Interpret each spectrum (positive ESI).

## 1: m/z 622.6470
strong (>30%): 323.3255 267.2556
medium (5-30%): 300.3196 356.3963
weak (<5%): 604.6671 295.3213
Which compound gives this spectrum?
Ion formula probably C41H84NO2+. This scan alone may not settle the call. Much of the strong signal is not assigned to this ion. Eluted at 25.3 min.

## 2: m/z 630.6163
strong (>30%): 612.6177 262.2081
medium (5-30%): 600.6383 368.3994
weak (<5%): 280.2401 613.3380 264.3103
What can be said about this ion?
Ion formula probably C42H80NO2+. This scan alone may not settle the call. Much of the strong signal is not assigned to this ion. Eluted at 25.3 min.

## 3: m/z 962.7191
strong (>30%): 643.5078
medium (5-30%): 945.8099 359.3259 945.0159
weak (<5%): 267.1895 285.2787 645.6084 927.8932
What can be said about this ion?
Ion formula probably C63H96NO6+. Eluted at 25.3 min.
Annotated peaks: 643.5078 C44H67O3+

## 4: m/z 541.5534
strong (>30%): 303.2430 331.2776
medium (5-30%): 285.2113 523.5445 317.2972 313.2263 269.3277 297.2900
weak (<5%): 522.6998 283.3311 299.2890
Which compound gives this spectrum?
Ion formula probably C35H73O3+. Much of the strong signal is not assigned to this ion. Eluted at 25.3 min.

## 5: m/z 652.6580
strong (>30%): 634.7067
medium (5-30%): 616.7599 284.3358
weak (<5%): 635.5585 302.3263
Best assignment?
Ion formula probably C42H86NO3+. Much of the strong signal is not assigned to this ion. Eluted at 25.3 min.

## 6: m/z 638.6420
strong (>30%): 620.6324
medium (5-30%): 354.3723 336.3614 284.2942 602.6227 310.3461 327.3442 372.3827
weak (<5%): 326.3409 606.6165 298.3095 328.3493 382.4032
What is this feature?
Likely the lipid Cer 41:0;O2 (C41H83NO3, [M+H]+). (p = 0.78). Eluted at 25.3 min.
Annotated peaks: 284.2942 C18H38NO+ | 310.3461 C21H44N+ | 326.3409 C21H44NO+ | 336.3614 C23H46N+ | 354.3723 C23H48NO+ | 372.3827 C23H50NO2+ | 602.6227 C41H80NO+ loss of 2 H2O | 620.6324 C41H82NO2+ loss of H2O

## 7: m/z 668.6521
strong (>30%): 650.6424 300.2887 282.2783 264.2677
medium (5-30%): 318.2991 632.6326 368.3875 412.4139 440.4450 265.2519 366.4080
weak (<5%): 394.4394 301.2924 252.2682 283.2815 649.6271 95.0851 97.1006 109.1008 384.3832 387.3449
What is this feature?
Likely the lipid Cer 42:0;O3 (C42H85NO4, [M+H]+). (p = 0.71). Eluted at 25.4 min.
Annotated peaks: 252.2682 C17H34N+ | 264.2677 C18H34N+ | 265.2519 C18H33O+ | 282.2783 C18H36NO+ | 300.2887 C18H38NO2+ | 318.2991 C18H40NO3+ | 366.4080 C25H52N+ | 368.3875 C24H50NO+ | 394.4394 C27H56N+ | 412.4139 C26H54NO2+ | 440.4450 C28H58NO2+ | 632.6326 C42H82NO2+ loss of 2 H2O | 650.6424 C42H84NO3+ loss of H2O

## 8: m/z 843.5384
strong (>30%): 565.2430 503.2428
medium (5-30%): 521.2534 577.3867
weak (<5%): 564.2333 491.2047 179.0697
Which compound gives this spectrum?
Ion formula probably C53H71N4O5+. (p = 0.54). Eluted at 25.4 min.
Annotated peaks: 503.2428 C32H31N4O2+ | 521.2534 C32H33N4O3+ | 565.2430 C33H33N4O5+

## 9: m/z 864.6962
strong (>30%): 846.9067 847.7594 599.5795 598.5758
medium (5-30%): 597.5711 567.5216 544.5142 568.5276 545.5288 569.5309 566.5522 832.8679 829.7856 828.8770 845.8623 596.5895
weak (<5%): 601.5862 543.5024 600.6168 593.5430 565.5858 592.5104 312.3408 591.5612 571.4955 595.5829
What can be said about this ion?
Ion formula probably C55H92NO6+. The selected precursor is its M+2 isotope peak. Eluted at 25.4 min.

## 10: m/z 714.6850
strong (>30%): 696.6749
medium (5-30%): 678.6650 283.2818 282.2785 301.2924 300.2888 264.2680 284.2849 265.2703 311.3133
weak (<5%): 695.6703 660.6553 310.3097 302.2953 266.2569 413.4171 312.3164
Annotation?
Ion formula probably C44H90NO5+. The selected precursor is its M+2 isotope peak. Eluted at 25.6 min.

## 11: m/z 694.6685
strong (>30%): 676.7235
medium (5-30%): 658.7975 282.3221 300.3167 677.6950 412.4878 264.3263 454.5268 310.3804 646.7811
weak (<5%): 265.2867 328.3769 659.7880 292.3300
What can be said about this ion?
Ion formula C44H88NO4+; adduct and structure open. This scan alone may not settle the call. Much of the strong signal is not assigned to this ion. Eluted at 25.6 min.

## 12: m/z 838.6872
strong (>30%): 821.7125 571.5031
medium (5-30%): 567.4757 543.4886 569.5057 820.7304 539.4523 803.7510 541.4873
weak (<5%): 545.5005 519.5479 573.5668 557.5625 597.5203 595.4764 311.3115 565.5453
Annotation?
Ion formula probably C53H92NO6+. Eluted at 25.7 min.

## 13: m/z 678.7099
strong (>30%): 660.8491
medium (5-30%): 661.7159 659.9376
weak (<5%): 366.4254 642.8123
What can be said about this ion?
Reads as inorganic or metal-containing ion. This scan alone may not settle the call. (p = 0.78). Eluted at 25.7 min.

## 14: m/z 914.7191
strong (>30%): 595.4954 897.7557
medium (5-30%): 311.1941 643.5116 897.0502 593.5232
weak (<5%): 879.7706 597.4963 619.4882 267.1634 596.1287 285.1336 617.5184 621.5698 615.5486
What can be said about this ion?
Ion formula probably C59H96NO6+. This scan alone may not settle the call. (p = 0.73). Eluted at 25.8 min.
Annotated peaks: 595.4954 C39H65NO3+•

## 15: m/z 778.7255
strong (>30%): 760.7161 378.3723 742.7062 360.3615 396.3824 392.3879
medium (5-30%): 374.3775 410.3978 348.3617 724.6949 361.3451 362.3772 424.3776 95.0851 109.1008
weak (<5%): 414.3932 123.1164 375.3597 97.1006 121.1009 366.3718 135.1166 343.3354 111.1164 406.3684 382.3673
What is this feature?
A weak lead: Cer 49:2;O4, C49H95NO5, [M+H]+. (p = 0.65). Eluted at 25.8 min.
Annotated peaks: 95.0851 C7H11+ | 109.1008 C8H13+ | 123.1164 C9H15+ | 348.3617 C24H46N+ | 360.3615 C25H46N+ | 361.3451 C25H45O+ | 362.3772 C25H48N+ | 374.3775 C26H48N+ | 378.3723 C25H48NO+ | 392.3879 C26H50NO+ | 396.3824 C25H50NO2+ | 410.3978 C26H52NO2+ | 414.3932 C25H52NO3+ | 424.3776 C26H50NO3+ | 724.6949 C49H90NO2+ loss of 3 H2O | 742.7062 C49H92NO3+ loss of 2 H2O | 760.7161 C49H94NO4+ loss of H2O

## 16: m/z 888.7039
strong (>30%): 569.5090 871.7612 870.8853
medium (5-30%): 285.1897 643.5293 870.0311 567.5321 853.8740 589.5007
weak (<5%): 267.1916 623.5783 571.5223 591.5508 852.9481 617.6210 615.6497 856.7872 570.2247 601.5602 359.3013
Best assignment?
Ion formula probably C57H94NO6+. (p = 0.80). Eluted at 25.8 min.
Annotated peaks: 567.5321 C36H71O4+ | 569.5090 C42H65+ | 643.5293 C41H71O5+

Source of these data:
Source given for the study: soil microbial community
Mass spectrometer: LTQ Orbitrap Velos Pro
Material: arid grassland soil
Treatment: rewetting with water to 19% gravimetric water
Method: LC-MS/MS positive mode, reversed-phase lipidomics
Time: 30 min after wet-up
Study: Influence of drought and wet-up on the soil lipidome (PNNL Soils SFA)
